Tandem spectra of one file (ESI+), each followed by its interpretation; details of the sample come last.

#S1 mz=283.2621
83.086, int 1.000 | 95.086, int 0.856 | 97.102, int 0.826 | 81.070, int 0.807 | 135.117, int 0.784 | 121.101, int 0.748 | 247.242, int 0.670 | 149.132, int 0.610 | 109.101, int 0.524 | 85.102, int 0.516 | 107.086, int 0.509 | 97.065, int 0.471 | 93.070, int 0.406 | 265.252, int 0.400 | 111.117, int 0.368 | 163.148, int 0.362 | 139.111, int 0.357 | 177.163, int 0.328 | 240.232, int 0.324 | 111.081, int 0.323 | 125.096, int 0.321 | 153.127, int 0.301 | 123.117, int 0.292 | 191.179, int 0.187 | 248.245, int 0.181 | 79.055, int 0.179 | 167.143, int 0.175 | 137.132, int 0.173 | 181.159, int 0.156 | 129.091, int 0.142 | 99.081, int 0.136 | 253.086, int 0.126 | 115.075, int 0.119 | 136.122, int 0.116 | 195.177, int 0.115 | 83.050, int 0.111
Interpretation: Likely formula C18H34O2 ([M+H]+, ion C18H35O2+). Likely class: Fatty Acyls. Observed at 325 s.
Peaks:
79.055 = C6H7+
81.070 = C6H9+
83.086 = C6H11+
85.102 = C6H13+
93.070 = C7H9+
95.086 = C7H11+
97.065 = C6H9O+
97.102 = C7H13+
99.081 = C6H11O+
107.086 = C8H11+
109.101 = C8H13+
111.081 = C7H11O+
111.117 = C8H15+
115.075 = C6H11O2+
121.101 = C9H13+
123.117 = C9H15+
125.096 = C8H13O+
129.091 = C7H13O2+
135.117 = C10H15+
137.132 = C10H17+
139.111 = C9H15O+
149.132 = C11H17+
153.127 = C10H17O+
167.143 = C11H19O+
181.159 = C12H21O+
247.242 = C18H31+ loss of 2 H2O
265.252 = C18H33O+ loss of H2O

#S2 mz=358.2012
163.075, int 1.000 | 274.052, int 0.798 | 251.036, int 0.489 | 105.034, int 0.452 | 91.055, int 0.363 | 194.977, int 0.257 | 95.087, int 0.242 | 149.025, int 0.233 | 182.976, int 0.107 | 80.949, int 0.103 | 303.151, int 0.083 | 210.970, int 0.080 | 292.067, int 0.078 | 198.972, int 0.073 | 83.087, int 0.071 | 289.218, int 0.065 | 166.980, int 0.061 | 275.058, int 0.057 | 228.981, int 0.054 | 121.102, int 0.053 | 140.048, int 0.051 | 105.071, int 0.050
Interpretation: Ion formula probably C21H28NO4+. Observed at 324 s.

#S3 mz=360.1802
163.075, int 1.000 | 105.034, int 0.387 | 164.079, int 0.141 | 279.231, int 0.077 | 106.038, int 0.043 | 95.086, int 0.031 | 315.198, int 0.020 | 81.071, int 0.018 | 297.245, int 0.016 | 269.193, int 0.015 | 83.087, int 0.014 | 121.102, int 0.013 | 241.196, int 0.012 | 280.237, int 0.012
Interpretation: Tentatively Di(propylene glycol) dibenzoate, CC(COCC(C)OC(=O)c1ccccc1)OC(=O)c1ccccc1 (C20H22O5, [M+NH4]+). Likely class: Benzene and substituted derivatives. Observed at 321 s.
Peaks:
105.034 = C7H5O+
163.075 = C10H11O2+
Candidates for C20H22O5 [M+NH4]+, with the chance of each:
Di(propylene glycol) dibenzoate, CC(COCC(C)OC(=O)c1ccccc1)OC(=O)c1ccccc1: 0.62
2-(2-benzoyloxypropoxy)propyl benzoate, CC(COC(=O)c1ccccc1)OCC(C)OC(=O)c1ccccc1: 0.14
2-(1-benzoyloxypropan-2-yloxy)propyl benzoate, CC(COC(=O)c1ccccc1)OC(C)COC(=O)c1ccccc1: 0.06
3-(3-benzoyloxypropoxy)propyl benzoate, O=C(OCCCOCCCOC(=O)c1ccccc1)c1ccccc1: 0.04
none of these: 0.14

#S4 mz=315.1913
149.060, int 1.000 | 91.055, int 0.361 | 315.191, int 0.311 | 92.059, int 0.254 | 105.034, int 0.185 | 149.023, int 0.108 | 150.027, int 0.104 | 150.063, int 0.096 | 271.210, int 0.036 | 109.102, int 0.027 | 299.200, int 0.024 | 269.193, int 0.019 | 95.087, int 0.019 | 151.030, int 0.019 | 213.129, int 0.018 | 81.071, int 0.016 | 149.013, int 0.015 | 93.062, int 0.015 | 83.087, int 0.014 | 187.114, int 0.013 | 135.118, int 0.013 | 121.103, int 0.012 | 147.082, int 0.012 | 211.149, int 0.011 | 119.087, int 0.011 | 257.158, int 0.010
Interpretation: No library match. No formula scored well. Small ions: 91.055 C7H7+. Observed at 322 s.

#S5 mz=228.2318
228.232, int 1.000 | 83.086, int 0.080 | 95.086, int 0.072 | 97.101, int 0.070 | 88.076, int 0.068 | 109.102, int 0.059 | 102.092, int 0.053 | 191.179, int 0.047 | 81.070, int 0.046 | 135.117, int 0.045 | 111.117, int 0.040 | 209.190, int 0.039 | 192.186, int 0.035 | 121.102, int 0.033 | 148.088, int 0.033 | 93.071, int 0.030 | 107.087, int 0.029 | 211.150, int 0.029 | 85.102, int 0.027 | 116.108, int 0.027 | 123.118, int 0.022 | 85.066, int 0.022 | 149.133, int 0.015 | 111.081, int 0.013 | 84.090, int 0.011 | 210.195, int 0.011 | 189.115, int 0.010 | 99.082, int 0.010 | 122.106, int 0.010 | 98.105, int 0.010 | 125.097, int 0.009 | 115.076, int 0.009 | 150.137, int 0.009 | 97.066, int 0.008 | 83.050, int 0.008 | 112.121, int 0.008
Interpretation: Likely formula C14H29NO ([M+H]+, ion C14H30NO+). Observed at 327 s.
Peaks:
81.070 = C6H9+
83.050 = C5H7O+
83.086 = C6H11+
85.066 = C5H9O+
85.102 = C6H13+
88.076 = C4H10NO+
95.086 = C7H11+
97.066 = C6H9O+
97.101 = C7H13+
99.082 = C6H11O+
102.092 = C5H12NO+
107.087 = C8H11+
111.081 = C7H11O+
111.117 = C8H15+
116.108 = C6H14NO+
125.097 = C8H13O+
228.232 = C14H30NO+ precursor
Candidates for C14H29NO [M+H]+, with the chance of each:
Tetradecanamide, CCCCCCCCCCCCCC(N)=O: 0.15
none of these: 0.85

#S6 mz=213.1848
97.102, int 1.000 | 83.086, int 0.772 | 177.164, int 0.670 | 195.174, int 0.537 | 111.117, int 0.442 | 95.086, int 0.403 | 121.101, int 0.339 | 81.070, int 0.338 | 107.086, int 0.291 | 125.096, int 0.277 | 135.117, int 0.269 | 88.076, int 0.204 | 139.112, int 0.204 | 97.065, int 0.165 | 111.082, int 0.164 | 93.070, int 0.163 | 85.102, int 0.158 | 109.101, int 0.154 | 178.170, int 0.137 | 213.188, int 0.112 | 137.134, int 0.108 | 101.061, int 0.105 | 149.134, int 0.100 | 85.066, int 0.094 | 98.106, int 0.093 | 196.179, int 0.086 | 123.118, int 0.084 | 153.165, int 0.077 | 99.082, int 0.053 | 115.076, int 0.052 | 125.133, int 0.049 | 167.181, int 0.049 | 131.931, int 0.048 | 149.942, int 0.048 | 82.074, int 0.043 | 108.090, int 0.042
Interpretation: Tentatively delta-Tridecalactone, CCCCCCCCC1CCCC(=O)O1 or a related isomer (C13H24O2, [M+H]+). Observed at 320 s.
Peaks:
81.070 = C6H9+
83.086 = C6H11+
85.102 = C6H13+
93.070 = C7H9+
95.086 = C7H11+
97.065 = C6H9O+
97.102 = C7H13+
101.061 = C5H9O2+
107.086 = C8H11+
109.101 = C8H13+
111.117 = C8H15+
115.076 = C6H11O2+ loss of C7H14
125.096 = C8H13O+ loss of C5H12O
125.133 = C9H17+ loss of C4H8O2
135.117 = C10H15+ loss of C3H10O2
139.112 = C9H15O+ loss of C4H10O
153.165 = C11H21+ loss of C2H4O2
167.181 = C12H23+ loss of CH2O2
177.164 = C13H21+ loss of 2 H2O
195.174 = C13H23O+ loss of H2O
213.188 = C13H25O2+ precursor

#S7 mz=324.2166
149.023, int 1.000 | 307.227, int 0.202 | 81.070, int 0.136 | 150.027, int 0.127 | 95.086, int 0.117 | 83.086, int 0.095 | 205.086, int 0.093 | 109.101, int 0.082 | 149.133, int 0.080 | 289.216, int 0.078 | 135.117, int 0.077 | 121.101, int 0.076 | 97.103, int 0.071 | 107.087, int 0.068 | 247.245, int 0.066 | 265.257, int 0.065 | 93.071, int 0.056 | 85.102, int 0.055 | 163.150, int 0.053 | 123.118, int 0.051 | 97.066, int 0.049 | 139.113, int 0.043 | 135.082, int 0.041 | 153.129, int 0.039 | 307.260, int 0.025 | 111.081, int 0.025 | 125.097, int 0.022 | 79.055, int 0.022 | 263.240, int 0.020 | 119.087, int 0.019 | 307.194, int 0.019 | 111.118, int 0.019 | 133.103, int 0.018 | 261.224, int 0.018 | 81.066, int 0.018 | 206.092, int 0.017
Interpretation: Likely formula C18H26O4 ([M+NH4]+, ion C18H30NO4+). Observed at 324 s.
Peaks:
81.070 = C6H9+
83.086 = C6H11+
95.086 = C7H11+
109.101 = C8H13+
121.101 = C9H13+
135.117 = C10H15+
149.023 = C8H5O3+
149.133 = C11H17+
Candidates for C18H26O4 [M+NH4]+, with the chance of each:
1-O-butyl 2-O-hexyl benzene-1,2-dicarboxylate, CCCCCCOC(=O)c1ccccc1C(=O)OCCCC: 0.11
none of these: 0.89

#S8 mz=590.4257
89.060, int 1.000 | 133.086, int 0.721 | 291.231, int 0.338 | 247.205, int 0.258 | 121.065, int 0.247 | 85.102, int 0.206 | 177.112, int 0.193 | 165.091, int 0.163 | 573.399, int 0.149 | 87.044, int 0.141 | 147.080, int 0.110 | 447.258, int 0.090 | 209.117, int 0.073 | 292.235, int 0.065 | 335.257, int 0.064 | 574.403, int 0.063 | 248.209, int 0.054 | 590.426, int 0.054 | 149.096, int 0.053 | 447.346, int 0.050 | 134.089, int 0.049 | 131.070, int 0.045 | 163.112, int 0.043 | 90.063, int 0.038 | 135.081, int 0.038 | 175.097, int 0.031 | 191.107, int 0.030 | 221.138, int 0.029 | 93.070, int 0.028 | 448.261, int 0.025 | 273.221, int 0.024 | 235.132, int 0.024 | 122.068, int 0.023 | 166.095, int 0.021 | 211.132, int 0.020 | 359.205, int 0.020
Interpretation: Tentatively CCCCCCCCCc1ccc(OCCOCCOCCOCCOCCOCCOCCOCCO)cc1 or a related isomer (C31H56O9, [M+NH4]+). Observed at 326 s.
Peaks:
85.102 = C6H13+
87.044 = C4H7O2+
121.065 = C8H9O+
131.070 = C6H11O3+
147.080 = C10H11O+
149.096 = C10H13O+
163.112 = C11H15O+
165.091 = C10H13O2+
209.117 = C12H17O3+
247.205 = C17H27O+
447.258 = C22H39O9+
447.346 = C28H47O4+
573.399 = C31H57O9+ loss of NH3
590.426 = C31H60NO9+ precursor
Candidates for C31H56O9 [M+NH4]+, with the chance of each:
CCCCCCCCCc1ccc(OCCOCCOCCOCCOCCOCCOCCOCCO)cc1: 0.30
CCCCCCC(C)(C)c1ccc(OCCOCCOCCOCCOCCOCCOCCOCCO)cc1: 0.20
none of these: 0.50

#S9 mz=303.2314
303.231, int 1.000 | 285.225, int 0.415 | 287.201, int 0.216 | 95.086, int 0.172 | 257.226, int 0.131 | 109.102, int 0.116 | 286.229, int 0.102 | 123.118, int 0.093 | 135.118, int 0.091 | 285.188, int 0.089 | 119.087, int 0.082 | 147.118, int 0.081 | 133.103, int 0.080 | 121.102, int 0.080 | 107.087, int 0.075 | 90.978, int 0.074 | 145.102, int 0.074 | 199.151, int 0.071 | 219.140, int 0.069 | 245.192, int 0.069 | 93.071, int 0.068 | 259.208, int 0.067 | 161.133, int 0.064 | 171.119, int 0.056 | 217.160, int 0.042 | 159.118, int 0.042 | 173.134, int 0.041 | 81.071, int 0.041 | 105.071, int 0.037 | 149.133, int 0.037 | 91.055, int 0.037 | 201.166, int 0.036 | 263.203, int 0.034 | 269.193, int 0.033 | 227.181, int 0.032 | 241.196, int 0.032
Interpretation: Ion formula C20H31O2+; adduct and structure open. Observed at 322 s.

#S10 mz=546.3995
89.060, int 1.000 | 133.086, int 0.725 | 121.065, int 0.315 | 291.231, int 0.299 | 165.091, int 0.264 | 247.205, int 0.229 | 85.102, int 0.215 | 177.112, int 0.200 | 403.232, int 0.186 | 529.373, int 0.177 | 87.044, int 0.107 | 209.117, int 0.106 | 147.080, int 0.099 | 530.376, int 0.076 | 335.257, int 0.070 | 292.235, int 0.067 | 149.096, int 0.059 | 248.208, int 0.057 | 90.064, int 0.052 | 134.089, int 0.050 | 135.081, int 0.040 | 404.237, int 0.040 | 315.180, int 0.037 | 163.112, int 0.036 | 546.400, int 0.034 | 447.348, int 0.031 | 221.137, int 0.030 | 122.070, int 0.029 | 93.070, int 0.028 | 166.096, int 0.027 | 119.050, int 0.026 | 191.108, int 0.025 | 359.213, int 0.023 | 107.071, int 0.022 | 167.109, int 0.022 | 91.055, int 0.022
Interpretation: Tentatively CCCCCCCCCc1ccc(OCCOCCOCCOCCOCCOCCOCCO)cc1 or a related isomer (C29H52O8, [M+NH4]+). Observed at 327 s.
Peaks:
85.102 = C6H13+
87.044 = C4H7O2+
121.065 = C8H9O+
135.081 = C9H11O+
147.080 = C10H11O+
149.096 = C10H13O+
165.091 = C10H13O2+
209.117 = C12H17O3+
247.205 = C17H27O+
403.232 = C20H35O8+
529.373 = C29H53O8+ loss of NH3
546.400 = C29H56NO8+ precursor
Candidates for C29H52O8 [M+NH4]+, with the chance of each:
CCCCCCCCCc1ccc(OCCOCCOCCOCCOCCOCCOCCO)cc1: 0.22
CCCCCCC(C)(C)c1ccc(OCCOCCOCCOCCOCCOCCOCCO)cc1: 0.18
none of these: 0.60

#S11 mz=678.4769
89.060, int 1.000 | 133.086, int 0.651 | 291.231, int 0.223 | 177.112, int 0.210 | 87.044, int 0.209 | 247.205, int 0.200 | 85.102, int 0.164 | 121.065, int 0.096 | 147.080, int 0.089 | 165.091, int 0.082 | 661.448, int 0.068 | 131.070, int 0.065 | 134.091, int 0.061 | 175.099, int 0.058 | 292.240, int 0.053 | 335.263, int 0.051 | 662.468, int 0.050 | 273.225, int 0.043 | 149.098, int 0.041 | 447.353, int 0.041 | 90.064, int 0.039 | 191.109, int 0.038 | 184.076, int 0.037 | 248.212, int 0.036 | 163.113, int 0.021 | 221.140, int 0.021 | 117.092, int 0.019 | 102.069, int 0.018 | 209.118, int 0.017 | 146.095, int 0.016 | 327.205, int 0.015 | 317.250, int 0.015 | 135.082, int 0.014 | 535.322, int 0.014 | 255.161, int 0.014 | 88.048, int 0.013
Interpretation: Tentatively CCCCCCCCCc1ccc(OCCOCCOCCOCCOCCOCCOCCOCCOCCOCCO)cc1 or a related isomer (C35H64O11, [M+NH4]+). Observed at 325 s.
Peaks:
85.102 = C6H13+
87.044 = C4H7O2+
89.060 = C4H9O2+
121.065 = C8H9O+
131.070 = C6H11O3+
133.086 = C6H13O3+
147.080 = C10H11O+
165.091 = C10H13O2+
177.112 = C8H17O4+
247.205 = C17H27O+
Candidates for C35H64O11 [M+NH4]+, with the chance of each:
CCCCCCCCCc1ccc(OCCOCCOCCOCCOCCOCCOCCOCCOCCOCCO)cc1: 0.18
CCCCCCC(C)(C)c1ccc(OCCOCCOCCOCCOCCOCCOCCOCCOCCOCCO)cc1: 0.14
CC(C)CC(C)CC(C)c1ccc(OCCOCCOCCOCCOCCOCCOCCOCCOCCOCCO)cc1: 0.06
none of these: 0.62

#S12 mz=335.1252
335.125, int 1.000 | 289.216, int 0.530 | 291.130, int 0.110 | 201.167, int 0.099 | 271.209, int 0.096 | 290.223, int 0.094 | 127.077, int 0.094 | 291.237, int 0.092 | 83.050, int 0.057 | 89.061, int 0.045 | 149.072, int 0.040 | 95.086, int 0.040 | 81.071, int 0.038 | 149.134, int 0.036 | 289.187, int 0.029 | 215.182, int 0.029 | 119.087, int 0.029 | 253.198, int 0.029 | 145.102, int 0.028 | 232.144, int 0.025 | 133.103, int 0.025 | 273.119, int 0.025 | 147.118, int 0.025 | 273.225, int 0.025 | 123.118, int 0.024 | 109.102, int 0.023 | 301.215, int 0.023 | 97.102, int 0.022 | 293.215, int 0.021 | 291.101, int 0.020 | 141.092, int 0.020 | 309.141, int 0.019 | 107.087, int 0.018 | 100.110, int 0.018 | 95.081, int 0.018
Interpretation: Ion formula C19H20NaO4+; adduct and structure open. Another ion of the same compound would help confirm this. Observed at 324 s.

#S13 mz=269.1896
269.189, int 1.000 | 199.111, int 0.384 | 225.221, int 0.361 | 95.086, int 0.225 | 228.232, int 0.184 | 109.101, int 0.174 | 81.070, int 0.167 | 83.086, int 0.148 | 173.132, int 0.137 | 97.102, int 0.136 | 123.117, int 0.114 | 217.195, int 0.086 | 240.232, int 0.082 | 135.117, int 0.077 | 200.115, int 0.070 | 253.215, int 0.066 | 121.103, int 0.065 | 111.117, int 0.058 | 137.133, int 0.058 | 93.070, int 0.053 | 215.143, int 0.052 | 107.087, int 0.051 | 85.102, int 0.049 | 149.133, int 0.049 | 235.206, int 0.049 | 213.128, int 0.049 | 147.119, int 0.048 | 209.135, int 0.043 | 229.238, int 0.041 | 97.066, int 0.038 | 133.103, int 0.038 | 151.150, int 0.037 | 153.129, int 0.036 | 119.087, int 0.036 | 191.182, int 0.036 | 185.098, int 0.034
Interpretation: Ion formula probably C19H25O+. A better scan would help confirm this. Observed at 328 s.
Peaks:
81.070 = C6H9+
83.086 = C6H11+
85.102 = C6H13+
93.070 = C7H9+
95.086 = C7H11+
97.102 = C7H13+
109.101 = C8H13+
111.117 = C8H15+
123.117 = C9H15+
135.117 = C10H15+
137.133 = C10H17+
149.133 = C11H17+
173.132 = C13H17+ loss of C6H8O
199.111 = C14H15O+ loss of C5H10
213.128 = C15H17O+ loss of C4H8
215.143 = C15H19O+ loss of C4H6
269.189 = C19H25O+ precursor

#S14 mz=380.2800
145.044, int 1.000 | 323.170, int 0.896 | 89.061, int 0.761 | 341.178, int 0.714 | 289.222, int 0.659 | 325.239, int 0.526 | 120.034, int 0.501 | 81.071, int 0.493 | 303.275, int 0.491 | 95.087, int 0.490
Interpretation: Ion formula C22H38NO4+; adduct and structure open. A better scan would help confirm this. Much of the strong signal is not assigned to this ion. Observed at 323 s.

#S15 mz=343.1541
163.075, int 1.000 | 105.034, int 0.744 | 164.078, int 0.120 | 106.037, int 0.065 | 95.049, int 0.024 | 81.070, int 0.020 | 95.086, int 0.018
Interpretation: Tentatively Di(propylene glycol) dibenzoate, CC(COCC(C)OC(=O)c1ccccc1)OC(=O)c1ccccc1 (C20H22O5, [M+H]+). Observed at 320 s.
Peaks:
105.034 = C7H5O+
163.075 = C10H11O2+
Candidates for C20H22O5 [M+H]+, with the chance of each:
Di(propylene glycol) dibenzoate, CC(COCC(C)OC(=O)c1ccccc1)OC(=O)c1ccccc1: 0.61
2-(2-benzoyloxypropoxy)propyl benzoate, CC(COC(=O)c1ccccc1)OCC(C)OC(=O)c1ccccc1: 0.11
3-(3-benzoyloxypropoxy)propyl benzoate, O=C(OCCCOCCCOC(=O)c1ccccc1)c1ccccc1: 0.10
2-(1-benzoyloxypropan-2-yloxy)propyl benzoate, CC(COC(=O)c1ccccc1)OC(C)COC(=O)c1ccccc1: 0.09
none of these: 0.09

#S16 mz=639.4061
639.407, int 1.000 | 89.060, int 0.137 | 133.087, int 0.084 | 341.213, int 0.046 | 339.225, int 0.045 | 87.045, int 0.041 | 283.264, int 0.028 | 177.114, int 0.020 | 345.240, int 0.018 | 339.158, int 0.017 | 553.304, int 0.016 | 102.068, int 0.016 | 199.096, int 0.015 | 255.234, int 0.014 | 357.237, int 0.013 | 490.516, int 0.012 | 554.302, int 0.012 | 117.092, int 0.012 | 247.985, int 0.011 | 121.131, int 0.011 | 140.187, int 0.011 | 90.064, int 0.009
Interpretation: Likely formula C33H60O10 ([M+Na]+, ion C33H60NaO10+). A better scan would help confirm this. Observed at 327 s.
Peaks:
87.045 = C4H7O2+
89.060 = C4H9O2+
199.096 = C10H15O4+
283.264 = C18H35O2+
345.240 = C20H34NaO3+
639.407 = C33H60NaO10+ precursor
Candidates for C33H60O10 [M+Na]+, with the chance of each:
Nonoxynol-9, CCCCCCCCCc1ccc(OCCOCCOCCOCCOCCOCCOCCOCCOCCO)cc1: 0.29
CCCCCCC(C)(C)c1ccc(OCCOCCOCCOCCOCCOCCOCCOCCOCCO)cc1: 0.12
CCC(C)(C)CC(C)(C)c1ccc(OCCOCCOCCOCCOCCOCCOCCOCCOCCO)cc1 (in silico): 0.03
none of these: 0.56

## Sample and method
Listed for the study as a whole: Homo sapiens, environmental samples
Acquired on: Orbitrap (Q-Exactive)
Preparation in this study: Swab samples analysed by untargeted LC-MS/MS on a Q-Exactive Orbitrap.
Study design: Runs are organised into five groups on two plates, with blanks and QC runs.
Sample metadata: material: swab
